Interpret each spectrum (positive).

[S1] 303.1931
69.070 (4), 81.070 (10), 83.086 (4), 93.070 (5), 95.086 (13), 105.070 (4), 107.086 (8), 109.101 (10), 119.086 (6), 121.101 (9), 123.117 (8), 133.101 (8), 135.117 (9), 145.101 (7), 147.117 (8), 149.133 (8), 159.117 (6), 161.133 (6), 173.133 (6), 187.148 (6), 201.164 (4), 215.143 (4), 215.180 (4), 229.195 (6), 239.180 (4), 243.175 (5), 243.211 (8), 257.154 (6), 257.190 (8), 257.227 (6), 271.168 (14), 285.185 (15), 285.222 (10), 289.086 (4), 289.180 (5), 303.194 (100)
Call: Neutral losses: CH4O to 271.168. Small ions: 161.133 C12H17+, 149.133 C11H17+, 147.117 C11H15+, 135.117 C10H15+, 133.101 C10H13+, 123.117 C9H15+, 121.101 C9H13+, 119.086 C9H11+, 109.101 C8H13+, 107.086 C8H11+, 105.070 C8H9+, 95.086 C7H11+, 93.070 C7H9+, 83.086 C6H11+, 81.070 C6H9+, 69.070 C5H9+. No confident formula. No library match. Eluted at 1163 s.

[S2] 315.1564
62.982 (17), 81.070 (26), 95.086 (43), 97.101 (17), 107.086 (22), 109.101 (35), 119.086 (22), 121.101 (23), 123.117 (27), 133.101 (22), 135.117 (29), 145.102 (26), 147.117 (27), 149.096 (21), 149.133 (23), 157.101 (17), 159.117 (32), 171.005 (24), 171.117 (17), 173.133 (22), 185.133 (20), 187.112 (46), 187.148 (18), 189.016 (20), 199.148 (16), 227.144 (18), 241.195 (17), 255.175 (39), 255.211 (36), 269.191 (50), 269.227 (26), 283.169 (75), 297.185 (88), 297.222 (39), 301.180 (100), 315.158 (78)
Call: C17H24NaO4+; most likely C17H24O4 as [M+Na]+. No structure assigned. This scan alone may not settle the call. Eluted at 1171 s.
Peak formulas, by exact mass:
315.158 C17H24NaO4+ precursor
227.144 C16H19O+ loss of CH5NaO3
199.148 C15H19+ loss of C2H5NaO4
189.016 C8H6NaO4+ loss of C9H18
187.148 C14H19+ loss of C3H5NaO4
187.112 C13H15O+ loss of C4H9NaO3
185.133 C14H17+ loss of C3H7NaO4
173.133 C13H17+ loss of C4H7NaO4
171.117 C13H15+ loss of C4H9NaO4
159.117 C12H15+ loss of C5H9NaO4
157.101 C12H13+ loss of C5H11NaO4
149.133 C11H17+ loss of C6H7NaO4
149.096 C10H13O+ loss of C7H11NaO3
147.117 C11H15+ loss of C6H9NaO4
145.102 C11H13+ loss of C6H11NaO4
135.117 C10H15+ loss of C7H9NaO4
133.101 C10H13+ loss of C7H11NaO4
123.117 C9H15+ loss of C8H9NaO4
121.101 C9H13+ loss of C8H11NaO4
119.086 C9H11+ loss of C8H13NaO4
109.101 C8H13+
107.086 C8H11+
97.101 C7H13+
95.086 C7H11+
81.070 C6H9+

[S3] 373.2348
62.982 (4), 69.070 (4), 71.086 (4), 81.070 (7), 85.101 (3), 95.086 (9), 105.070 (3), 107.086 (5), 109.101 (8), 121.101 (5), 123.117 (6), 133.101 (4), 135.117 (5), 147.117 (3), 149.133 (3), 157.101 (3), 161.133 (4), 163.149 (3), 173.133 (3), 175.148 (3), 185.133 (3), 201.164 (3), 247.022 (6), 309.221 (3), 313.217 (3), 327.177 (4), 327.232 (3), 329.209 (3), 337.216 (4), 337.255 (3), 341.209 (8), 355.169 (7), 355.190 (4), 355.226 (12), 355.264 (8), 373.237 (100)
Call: Tentative composition C21H34NaO4+. Eluted at 1168 s.
Peak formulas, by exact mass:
373.237 C21H34NaO4+ precursor
355.226 C21H32NaO3+ loss of H2O
341.209 C20H30NaO3+ loss of CH4O
329.209 C19H30NaO3+ loss of C2H4O
313.217 C21H29O2+ loss of H5NaO2
201.164 C15H21+ loss of C6H13NaO4
185.133 C14H17+ loss of C7H17NaO4
175.148 C13H19+ loss of C8H15NaO4
173.133 C13H17+
163.149 C12H19+
161.133 C12H17+
157.101 C12H13+
149.133 C11H17+
147.117 C11H15+
135.117 C10H15+
133.101 C10H13+
123.117 C9H15+
121.101 C9H13+
109.101 C8H13+
107.086 C8H11+
105.070 C8H9+
95.086 C7H11+
85.101 C6H13+
81.070 C6H9+
71.086 C5H11+
69.070 C5H9+

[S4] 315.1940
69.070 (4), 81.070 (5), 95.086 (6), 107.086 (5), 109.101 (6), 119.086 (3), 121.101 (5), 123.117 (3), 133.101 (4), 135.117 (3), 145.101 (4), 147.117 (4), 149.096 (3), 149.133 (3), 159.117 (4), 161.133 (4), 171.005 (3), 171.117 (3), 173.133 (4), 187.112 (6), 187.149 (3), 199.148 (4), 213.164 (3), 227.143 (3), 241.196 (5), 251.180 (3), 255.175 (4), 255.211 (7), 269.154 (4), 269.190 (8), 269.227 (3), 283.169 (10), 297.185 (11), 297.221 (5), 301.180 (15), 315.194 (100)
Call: Neutral losses: H2O to 297.185, CH4O to 283.169. Small ions: 173.133 C13H17+, 171.117 C13H15+, 161.133 C12H17+, 159.117 C12H15+, 149.133 C11H17+, 149.096 C10H13O+, 147.117 C11H15+, 145.101 C11H13+, 135.117 C10H15+, 133.101 C10H13+, 123.117 C9H15+, 121.101 C9H13+, 119.086 C9H11+, 109.101 C8H13+, 107.086 C8H11+, 95.086 C7H11+, 81.070 C6H9+, 69.070 C5H9+. No confident formula. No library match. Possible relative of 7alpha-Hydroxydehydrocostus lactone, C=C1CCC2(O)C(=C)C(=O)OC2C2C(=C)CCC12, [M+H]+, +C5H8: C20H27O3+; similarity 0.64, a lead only. Eluted at 1174 s.

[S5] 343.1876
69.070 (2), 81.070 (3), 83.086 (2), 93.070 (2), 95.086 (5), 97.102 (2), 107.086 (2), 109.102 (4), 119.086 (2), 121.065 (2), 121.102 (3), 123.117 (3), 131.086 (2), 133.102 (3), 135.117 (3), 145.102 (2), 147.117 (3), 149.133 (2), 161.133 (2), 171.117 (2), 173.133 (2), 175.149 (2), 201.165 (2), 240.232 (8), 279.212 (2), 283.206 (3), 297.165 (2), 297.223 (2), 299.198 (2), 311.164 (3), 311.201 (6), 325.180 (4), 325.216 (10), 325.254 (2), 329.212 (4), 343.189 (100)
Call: Tentative composition C19H28NaO4+. This ion alone may not settle the call. Eluted at 1174 s.
Peak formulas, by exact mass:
343.189 C19H28NaO4+ precursor
299.198 C18H28NaO2+ loss of CO2
201.165 C15H21+ loss of C4H7NaO4
175.149 C13H19+ loss of C6H9NaO4
173.133 C13H17+ loss of C6H11NaO4
171.117 C13H15+ loss of C6H13NaO4
161.133 C12H17+ loss of C7H11NaO4
149.133 C11H17+ loss of C8H11NaO4
147.117 C11H15+ loss of C8H13NaO4
145.102 C11H13+ loss of C8H15NaO4
135.117 C10H15+
133.102 C10H13+
131.086 C10H11+
123.117 C9H15+
121.102 C9H13+
121.065 C8H9O+
119.086 C9H11+
109.102 C8H13+
107.086 C8H11+
97.102 C7H13+
95.086 C7H11+
93.070 C7H9+
83.086 C6H11+
81.070 C6H9+
69.070 C5H9+

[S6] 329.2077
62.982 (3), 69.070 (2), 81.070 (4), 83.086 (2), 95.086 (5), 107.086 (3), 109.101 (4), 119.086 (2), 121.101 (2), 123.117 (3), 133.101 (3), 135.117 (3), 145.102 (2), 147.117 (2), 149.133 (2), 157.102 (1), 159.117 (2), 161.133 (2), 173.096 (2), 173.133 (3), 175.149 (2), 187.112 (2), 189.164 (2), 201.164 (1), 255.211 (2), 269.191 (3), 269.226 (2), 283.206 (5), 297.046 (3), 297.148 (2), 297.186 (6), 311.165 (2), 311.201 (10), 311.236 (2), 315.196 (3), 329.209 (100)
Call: Tentative composition C19H30NaO3+. This ion alone may not settle the call. Eluted at 1164 s.
Peak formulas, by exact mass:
329.209 C19H30NaO3+ precursor
269.191 C19H25O+ loss of H5NaO2
255.211 C19H27+ loss of H3NaO3
201.164 C15H21+ loss of C4H9NaO3
189.164 C14H21+ loss of C5H9NaO3
187.112 C13H15O+ loss of C6H15NaO2
175.149 C13H19+ loss of C6H11NaO3
173.133 C13H17+ loss of C6H13NaO3
173.096 C12H13O+ loss of C7H17NaO2
161.133 C12H17+ loss of C7H13NaO3
159.117 C12H15+ loss of C7H15NaO3
157.102 C12H13+ loss of C7H17NaO3
149.133 C11H17+ loss of C8H13NaO3
147.117 C11H15+ loss of C8H15NaO3
145.102 C11H13+ loss of C8H17NaO3
135.117 C10H15+ loss of C9H15NaO3
133.101 C10H13+ loss of C9H17NaO3
123.117 C9H15+
121.101 C9H13+
119.086 C9H11+
109.101 C8H13+
107.086 C8H11+
95.086 C7H11+
83.086 C6H11+
81.070 C6H9+
69.070 C5H9+

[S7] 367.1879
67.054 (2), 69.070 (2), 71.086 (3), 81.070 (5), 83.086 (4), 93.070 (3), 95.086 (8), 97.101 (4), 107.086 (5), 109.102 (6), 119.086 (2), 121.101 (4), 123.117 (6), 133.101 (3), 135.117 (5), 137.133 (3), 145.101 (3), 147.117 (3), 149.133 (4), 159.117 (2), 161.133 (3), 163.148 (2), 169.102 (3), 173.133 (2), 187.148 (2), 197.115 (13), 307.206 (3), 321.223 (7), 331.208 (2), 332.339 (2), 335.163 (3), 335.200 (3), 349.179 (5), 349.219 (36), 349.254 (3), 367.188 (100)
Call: C21H28NaO4+; most likely C21H28O4 as [M+Na]+. No structure assigned. Eluted at 1172 s.
Peak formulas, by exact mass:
367.188 C21H28NaO4+ precursor
349.179 C21H26NaO3+ loss of H2O
335.163 C20H24NaO3+ loss of CH4O
197.115 C9H18NaO3+ loss of C12H10O
187.148 C14H19+ loss of C7H9NaO4
173.133 C13H17+ loss of C8H11NaO4
169.102 C13H13+ loss of C8H15NaO4
163.148 C12H19+
161.133 C12H17+
159.117 C12H15+
149.133 C11H17+
147.117 C11H15+
145.101 C11H13+
137.133 C10H17+
135.117 C10H15+
133.101 C10H13+
123.117 C9H15+
121.101 C9H13+
119.086 C9H11+
109.102 C8H13+
107.086 C8H11+
97.101 C7H13+
95.086 C7H11+
93.070 C7H9+
83.086 C6H11+
81.070 C6H9+
71.086 C5H11+
69.070 C5H9+
67.054 C5H7+

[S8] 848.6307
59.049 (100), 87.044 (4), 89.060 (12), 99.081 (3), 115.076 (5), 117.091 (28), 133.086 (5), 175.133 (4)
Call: [M+NH4]+ of C42H86O15, probably CC(O)COC(C)COC(C)COC(C)COC(C)COC(C)COC(C)COC(C)COC(C)COC(C)COC(C)COC(C)COC(C)COC(C)CO. Eluted at 1171 s.
Possible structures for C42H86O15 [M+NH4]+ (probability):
77% CC(O)COC(C)COC(C)COC(C)COC(C)COC(C)COC(C)COC(C)COC(C)COC(C)COC(C)COC(C)COC(C)COC(C)CO
23% none of these
Peak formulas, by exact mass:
175.133 C9H19O3+
133.086 C6H13O3+
117.091 C6H13O2+
115.076 C6H11O2+
89.060 C4H9O2+
87.044 C4H7O2+
59.049 C3H7O+

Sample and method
Instrument: Q Exactive HF
Run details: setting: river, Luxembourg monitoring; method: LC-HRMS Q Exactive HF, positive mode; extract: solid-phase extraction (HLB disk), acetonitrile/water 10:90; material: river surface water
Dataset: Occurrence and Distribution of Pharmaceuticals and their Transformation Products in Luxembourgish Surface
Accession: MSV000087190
